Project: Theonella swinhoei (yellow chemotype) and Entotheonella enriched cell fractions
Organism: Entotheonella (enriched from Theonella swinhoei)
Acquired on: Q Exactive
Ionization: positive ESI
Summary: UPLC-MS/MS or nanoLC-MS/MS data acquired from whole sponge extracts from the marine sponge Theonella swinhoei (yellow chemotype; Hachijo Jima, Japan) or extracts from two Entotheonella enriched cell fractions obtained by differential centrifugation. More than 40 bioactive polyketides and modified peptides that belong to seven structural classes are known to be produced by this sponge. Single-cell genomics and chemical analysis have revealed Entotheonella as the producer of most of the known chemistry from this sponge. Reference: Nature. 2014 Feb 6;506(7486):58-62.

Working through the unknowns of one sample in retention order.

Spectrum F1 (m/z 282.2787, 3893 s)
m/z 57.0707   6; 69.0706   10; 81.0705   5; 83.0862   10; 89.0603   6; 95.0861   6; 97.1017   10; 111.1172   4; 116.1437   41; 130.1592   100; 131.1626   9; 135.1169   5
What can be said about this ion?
By mass alone: 130.1592 C8H20N+, 116.1437 C7H18N+, 97.1017 C7H13+, 95.0861 C7H11+, 83.0862 C6H11+, 81.0705 C6H9+, 69.0706 C5H9+, 57.0707 C4H9+.

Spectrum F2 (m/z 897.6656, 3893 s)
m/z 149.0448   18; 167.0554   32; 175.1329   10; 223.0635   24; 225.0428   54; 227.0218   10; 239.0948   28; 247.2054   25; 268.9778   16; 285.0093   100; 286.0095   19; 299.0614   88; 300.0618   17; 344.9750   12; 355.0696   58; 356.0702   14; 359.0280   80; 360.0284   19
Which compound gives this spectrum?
Reads as siloxane background ion. Confidence 0.95.

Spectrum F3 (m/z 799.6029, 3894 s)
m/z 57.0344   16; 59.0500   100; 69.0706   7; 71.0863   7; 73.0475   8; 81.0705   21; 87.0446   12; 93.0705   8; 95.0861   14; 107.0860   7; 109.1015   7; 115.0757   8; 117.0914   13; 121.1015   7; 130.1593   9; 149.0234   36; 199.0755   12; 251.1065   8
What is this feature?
By mass alone: 130.1593 C8H20N+, 121.1015 C9H13+, 117.0914 C6H13O2+, 115.0757 C6H11O2+, 109.1015 C8H13+, 107.0860 C8H11+, 95.0861 C7H11+, 93.0705 C7H9+, 87.0446 C4H7O2+, 81.0705 C6H9+, 71.0863 C5H11+, 69.0706 C5H9+, 59.0500 C3H7O+.

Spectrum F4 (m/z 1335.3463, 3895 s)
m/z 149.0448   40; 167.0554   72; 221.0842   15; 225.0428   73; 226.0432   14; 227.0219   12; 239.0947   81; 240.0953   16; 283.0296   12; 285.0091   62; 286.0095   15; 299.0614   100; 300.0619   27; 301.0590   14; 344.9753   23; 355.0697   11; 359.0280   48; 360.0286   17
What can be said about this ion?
Reads as siloxane background ion. Confidence 0.95.

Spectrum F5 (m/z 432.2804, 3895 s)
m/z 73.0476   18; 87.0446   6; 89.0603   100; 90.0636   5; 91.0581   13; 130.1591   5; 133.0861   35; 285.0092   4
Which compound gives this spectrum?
By mass alone: 89.0603 C4H9O2+, 87.0446 C4H7O2+.

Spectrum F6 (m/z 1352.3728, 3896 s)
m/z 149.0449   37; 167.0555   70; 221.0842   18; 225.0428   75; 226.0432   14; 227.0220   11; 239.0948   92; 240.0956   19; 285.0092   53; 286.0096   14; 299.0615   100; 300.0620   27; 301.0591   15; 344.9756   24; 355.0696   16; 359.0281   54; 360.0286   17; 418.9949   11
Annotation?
Reads as siloxane background ion. Confidence 0.95.

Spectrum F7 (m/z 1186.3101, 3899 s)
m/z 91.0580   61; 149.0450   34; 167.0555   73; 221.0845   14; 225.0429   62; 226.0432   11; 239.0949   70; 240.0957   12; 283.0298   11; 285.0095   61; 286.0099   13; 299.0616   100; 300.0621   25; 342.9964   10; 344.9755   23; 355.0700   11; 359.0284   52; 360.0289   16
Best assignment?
Reads as siloxane background ion. Confidence 0.95.

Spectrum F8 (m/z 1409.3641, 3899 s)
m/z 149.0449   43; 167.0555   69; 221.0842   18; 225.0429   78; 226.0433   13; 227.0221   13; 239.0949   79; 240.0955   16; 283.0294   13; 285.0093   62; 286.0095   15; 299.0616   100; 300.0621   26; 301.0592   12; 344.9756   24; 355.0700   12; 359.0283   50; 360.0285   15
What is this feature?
Reads as siloxane background ion. Confidence 0.95.

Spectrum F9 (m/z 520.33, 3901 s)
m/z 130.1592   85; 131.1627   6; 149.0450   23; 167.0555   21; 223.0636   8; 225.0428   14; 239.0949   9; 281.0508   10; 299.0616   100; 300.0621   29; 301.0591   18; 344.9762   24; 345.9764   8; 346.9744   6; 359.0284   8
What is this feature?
By mass alone: 149.0450 C5H9O5+, 130.1592 C8H20N+.

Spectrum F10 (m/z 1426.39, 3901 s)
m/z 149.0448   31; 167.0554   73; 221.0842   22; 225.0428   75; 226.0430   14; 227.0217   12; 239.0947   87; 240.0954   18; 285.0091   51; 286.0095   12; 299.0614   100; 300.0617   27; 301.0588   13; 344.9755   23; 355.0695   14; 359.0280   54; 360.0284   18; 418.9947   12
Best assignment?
Reads as siloxane background ion. Confidence 0.95.

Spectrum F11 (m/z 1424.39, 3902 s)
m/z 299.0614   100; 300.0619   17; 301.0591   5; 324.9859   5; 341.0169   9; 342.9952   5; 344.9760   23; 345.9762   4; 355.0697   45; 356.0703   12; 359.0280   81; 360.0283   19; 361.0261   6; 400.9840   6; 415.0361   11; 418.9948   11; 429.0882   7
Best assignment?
Reads as siloxane background ion. Confidence 0.95.

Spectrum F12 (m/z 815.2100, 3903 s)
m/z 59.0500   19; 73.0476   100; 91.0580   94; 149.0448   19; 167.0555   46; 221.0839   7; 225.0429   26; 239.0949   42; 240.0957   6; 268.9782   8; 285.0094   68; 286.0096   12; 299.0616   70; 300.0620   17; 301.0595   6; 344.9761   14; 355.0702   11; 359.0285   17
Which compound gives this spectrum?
Reads as siloxane background ion. Confidence 0.95.

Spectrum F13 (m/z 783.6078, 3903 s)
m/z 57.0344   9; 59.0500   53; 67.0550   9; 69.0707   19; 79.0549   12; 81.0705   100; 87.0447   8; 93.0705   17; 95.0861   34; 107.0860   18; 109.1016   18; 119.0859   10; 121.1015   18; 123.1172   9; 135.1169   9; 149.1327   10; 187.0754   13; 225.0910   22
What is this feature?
By mass alone: 149.1327 C11H17+, 135.1169 C10H15+, 123.1172 C9H15+, 121.1015 C9H13+, 119.0859 C9H11+, 109.1016 C8H13+, 107.0860 C8H11+, 95.0861 C7H11+, 93.0705 C7H9+, 87.0447 C4H7O2+, 81.0705 C6H9+, 79.0549 C6H7+, 69.0707 C5H9+, 67.0550 C5H7+, 59.0500 C3H7O+.

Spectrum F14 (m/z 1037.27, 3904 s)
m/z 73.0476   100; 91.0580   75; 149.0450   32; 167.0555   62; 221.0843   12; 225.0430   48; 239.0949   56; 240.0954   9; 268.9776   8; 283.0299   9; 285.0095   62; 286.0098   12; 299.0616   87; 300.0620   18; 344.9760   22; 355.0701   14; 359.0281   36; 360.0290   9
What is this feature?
Reads as siloxane background ion. Confidence 0.95.

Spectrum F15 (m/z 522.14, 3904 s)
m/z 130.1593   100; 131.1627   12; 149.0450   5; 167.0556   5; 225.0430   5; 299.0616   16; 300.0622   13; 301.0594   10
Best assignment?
By mass alone: 130.1593 C8H20N+.
